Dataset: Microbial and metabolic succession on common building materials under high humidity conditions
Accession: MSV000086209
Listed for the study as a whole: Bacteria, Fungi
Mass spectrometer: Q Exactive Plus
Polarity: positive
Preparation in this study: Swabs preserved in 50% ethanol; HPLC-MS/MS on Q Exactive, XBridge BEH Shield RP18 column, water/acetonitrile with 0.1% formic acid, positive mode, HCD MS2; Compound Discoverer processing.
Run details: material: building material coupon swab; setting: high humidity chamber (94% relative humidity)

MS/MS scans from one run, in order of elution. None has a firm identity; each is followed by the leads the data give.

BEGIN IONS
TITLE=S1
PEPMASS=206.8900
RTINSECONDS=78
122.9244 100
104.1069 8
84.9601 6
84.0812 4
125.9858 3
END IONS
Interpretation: Reads as inorganic or metal-containing ion. Estimated probability 0.80.

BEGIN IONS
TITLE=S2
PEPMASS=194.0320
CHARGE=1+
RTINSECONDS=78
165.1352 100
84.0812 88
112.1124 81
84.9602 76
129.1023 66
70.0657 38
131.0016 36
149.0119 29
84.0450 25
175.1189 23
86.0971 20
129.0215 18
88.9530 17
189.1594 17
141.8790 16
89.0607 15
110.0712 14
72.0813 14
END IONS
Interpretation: Mass differences fit CH3NO to 149.0119. By mass alone: 110.0712 C5H8N3+, 84.0450 C4H6NO+. Often a marker: 84.0450 (glutamate or glutamine fragment); isomers are possible. Formula: undetermined. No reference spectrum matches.

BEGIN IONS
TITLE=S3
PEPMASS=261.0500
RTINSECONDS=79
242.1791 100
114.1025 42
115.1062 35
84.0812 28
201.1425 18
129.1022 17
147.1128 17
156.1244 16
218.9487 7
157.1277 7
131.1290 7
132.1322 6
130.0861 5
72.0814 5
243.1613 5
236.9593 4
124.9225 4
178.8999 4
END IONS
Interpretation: Formula: undetermined. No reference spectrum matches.

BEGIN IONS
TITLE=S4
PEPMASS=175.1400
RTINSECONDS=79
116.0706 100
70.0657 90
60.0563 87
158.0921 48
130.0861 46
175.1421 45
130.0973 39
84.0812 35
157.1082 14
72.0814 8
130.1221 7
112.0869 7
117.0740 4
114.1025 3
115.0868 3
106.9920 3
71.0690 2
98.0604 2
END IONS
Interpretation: Formula: undetermined. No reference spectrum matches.

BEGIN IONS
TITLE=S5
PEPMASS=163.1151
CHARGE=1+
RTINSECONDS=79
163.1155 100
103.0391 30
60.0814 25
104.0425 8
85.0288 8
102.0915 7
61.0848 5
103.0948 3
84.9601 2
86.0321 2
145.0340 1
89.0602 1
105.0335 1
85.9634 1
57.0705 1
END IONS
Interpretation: Composition C7H16NO3+; not identified further. What was isolated is the M+1 isotope of that ion. Estimated probability 0.95.

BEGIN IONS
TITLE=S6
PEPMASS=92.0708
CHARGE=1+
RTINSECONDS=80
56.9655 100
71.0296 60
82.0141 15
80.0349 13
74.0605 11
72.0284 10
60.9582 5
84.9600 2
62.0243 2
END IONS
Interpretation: Mass differences fit H2O to 74.0605. By mass alone: 74.0605 C3H8NO+. Formula: undetermined. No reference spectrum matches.

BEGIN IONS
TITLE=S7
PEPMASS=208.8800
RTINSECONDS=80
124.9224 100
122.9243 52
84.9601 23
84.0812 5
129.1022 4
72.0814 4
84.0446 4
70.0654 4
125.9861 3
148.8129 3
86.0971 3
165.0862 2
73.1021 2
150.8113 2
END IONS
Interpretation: Reads as inorganic or metal-containing ion. Estimated probability 0.80.

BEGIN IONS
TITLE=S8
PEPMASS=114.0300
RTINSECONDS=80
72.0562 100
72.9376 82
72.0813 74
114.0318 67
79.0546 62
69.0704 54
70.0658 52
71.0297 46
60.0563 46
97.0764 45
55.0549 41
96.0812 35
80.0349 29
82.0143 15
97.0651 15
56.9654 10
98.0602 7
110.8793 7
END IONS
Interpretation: Formula: undetermined. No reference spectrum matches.

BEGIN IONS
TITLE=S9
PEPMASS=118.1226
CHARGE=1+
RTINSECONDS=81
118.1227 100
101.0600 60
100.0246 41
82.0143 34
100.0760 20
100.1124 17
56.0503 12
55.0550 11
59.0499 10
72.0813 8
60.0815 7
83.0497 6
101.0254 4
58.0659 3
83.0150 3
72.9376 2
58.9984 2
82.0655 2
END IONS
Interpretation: Tentative composition C6H16NO+. This scan alone may not settle the call.

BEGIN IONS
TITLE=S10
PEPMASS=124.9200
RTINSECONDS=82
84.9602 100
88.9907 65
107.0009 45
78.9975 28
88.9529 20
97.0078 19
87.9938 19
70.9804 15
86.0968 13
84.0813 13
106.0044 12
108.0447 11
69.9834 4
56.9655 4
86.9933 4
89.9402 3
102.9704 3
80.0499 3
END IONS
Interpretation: Formula: undetermined. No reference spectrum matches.

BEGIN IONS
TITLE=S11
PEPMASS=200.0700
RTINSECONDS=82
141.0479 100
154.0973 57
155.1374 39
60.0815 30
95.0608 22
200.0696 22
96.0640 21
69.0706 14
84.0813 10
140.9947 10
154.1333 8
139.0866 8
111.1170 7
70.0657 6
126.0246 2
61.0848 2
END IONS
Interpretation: By mass alone: 139.0866 C7H11N2O+, 95.0608 C5H7N2+, 70.0657 C4H8N+, 69.0706 C5H9+, 60.0815 C3H10N+. Formula: undetermined. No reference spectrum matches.

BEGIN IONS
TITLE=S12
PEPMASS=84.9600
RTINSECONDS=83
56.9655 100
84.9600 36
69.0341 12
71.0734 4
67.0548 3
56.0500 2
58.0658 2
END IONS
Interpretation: Mass differences fit CO to 56.9655. Formula: undetermined. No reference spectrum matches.

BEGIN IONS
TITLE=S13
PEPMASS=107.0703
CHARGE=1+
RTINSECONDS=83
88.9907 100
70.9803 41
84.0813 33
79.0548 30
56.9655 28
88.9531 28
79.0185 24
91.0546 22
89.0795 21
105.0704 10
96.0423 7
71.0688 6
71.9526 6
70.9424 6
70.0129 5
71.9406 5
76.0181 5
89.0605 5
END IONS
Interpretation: By mass alone: 84.0813 C5H10N+. Often a marker: 84.0813 (lysine or pipecolate immonium); isomers are possible. Formula: undetermined. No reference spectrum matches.

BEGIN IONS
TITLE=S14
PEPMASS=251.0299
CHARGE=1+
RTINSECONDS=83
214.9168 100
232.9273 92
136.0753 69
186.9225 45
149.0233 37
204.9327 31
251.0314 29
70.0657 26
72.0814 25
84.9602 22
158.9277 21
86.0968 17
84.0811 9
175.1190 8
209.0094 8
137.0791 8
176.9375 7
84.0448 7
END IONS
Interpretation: Reads as inorganic or metal-containing ion. Estimated probability 0.80.

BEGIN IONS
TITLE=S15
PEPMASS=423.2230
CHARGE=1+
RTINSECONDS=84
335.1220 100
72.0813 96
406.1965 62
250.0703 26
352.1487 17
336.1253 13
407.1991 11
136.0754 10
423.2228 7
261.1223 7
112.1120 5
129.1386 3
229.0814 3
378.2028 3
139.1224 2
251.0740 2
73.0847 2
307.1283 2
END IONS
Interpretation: Tentative composition C20H31N4O6+. Likely class: Carboxylic acids and derivatives. Estimated probability 0.86.
Assigned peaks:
- 423.2228 precursor
- 406.1965 C20H28N3O6+
- 352.1487 C16H22N3O6+
- 261.1223 C14H17N2O3+
- 250.0703 C12H12NO5+
- 136.0754 C8H10NO+
- 112.1120 C7H14N+
- 72.0813 C4H10N+

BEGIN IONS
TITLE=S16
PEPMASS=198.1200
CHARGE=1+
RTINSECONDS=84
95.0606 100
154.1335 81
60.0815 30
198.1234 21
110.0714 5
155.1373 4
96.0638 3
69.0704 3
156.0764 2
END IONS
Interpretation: By mass alone: 60.0815 C3H10N+. Formula: undetermined. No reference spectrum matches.

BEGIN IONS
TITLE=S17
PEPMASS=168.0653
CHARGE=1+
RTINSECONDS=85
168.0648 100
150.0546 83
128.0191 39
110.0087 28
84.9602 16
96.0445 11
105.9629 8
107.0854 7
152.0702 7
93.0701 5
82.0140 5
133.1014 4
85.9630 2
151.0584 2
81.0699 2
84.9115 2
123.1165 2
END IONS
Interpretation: Tentative composition C8H10NO3+. Estimated probability 0.51.
Assigned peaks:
- 168.0648 precursor
- 150.0546 C8H8NO2+
- 96.0445 C5H6NO+
- 93.0701 C7H9+

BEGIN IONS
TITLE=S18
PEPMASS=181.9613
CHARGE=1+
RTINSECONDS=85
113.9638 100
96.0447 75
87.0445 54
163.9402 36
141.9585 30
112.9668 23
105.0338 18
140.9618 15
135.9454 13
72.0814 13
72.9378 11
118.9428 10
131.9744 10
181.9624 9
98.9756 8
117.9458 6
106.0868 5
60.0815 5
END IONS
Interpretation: Reads as inorganic or metal-containing ion. Estimated probability 0.80.

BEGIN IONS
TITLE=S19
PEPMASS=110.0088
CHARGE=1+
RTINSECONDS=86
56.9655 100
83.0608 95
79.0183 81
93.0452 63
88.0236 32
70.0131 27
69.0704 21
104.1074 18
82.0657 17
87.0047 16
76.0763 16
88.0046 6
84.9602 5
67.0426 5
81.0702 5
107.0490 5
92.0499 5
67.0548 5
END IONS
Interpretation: Formula: undetermined. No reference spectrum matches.

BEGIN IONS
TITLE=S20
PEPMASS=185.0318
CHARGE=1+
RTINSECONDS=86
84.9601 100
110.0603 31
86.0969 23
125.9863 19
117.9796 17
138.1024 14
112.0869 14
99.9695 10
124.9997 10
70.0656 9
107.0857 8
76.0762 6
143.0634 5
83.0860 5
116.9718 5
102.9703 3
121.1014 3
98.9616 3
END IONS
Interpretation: Composition C5H10KN2O3+; not identified further. Another ion of the same compound would help confirm this. Some main peaks are unassigned, so the spectrum may be mixed.

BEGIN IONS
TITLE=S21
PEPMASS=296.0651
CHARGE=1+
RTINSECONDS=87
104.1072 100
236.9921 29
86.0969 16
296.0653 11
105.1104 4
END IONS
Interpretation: [M+K]+ of C8H20NO6P, probably Glycero-3-phosphocholine, C[N+](C)(C)CCOP(=O)([O-])OCC(O)CO. Likely class: Glycerophospholipids. Estimated probability 0.87.
Assigned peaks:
- 296.0653 precursor
- 236.9921 C5H11KO6P+ (*CCOP(=O)([O-])OCC(O)CO)
- 104.1072 C5H14NO+ choline
- 86.0969 C5H12N+
Chance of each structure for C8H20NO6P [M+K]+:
- Glycero-3-phosphocholine, C[N+](C)(C)CCOP(=O)([O-])OCC(O)CO, p=0.87
- something else, p=0.13

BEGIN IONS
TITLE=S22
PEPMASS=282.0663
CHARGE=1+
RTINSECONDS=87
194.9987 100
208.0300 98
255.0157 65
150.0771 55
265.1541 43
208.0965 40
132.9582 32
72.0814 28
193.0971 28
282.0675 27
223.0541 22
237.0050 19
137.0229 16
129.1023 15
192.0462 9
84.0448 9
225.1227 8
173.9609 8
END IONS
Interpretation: [M+K]+ of C10H17N3O2S; best candidate, uncertain: S-methyl-ergothioneine, CSc1ncc(CC(C(=O)[O-])[N+](C)(C)C)[nH]1. Another ion of the same compound would help confirm this. Estimated probability 0.54.
Assigned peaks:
- 282.0675 precursor
- 208.0300 C7H11KN3S+
- 194.9987 C6H8KN2OS+
- 193.0971 C10H13N2O2+
- 129.1023 C6H13N2O+
- 84.0448 C4H6NO+
- 72.0814 C4H10N+

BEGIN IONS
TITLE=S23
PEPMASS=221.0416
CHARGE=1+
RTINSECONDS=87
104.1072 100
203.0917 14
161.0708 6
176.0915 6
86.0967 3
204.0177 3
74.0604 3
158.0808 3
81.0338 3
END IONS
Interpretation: Composition C6H14KO6+; not identified further. Another ion of the same compound would help confirm this. Some main peaks are unassigned, so the spectrum may be mixed.

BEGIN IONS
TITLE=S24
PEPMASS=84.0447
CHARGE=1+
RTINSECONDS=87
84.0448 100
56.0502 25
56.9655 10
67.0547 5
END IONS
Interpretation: Tentative composition C4H6NO+. Estimated probability 0.77.
Assigned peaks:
- 84.0448 precursor
- 56.0502 C3H6N+

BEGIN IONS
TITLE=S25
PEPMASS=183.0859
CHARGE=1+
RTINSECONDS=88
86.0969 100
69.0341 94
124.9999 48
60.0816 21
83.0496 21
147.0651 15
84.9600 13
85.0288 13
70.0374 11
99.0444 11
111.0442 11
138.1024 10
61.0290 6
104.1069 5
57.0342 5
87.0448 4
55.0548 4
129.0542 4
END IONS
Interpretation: Mass differences fit 2 H2O to 147.0651. By mass alone: 104.1069 C5H14NO+, 83.0496 C5H7O+, 69.0341 C4H5O+, 61.0290 C2H5O2+. Formula: undetermined. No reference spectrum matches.
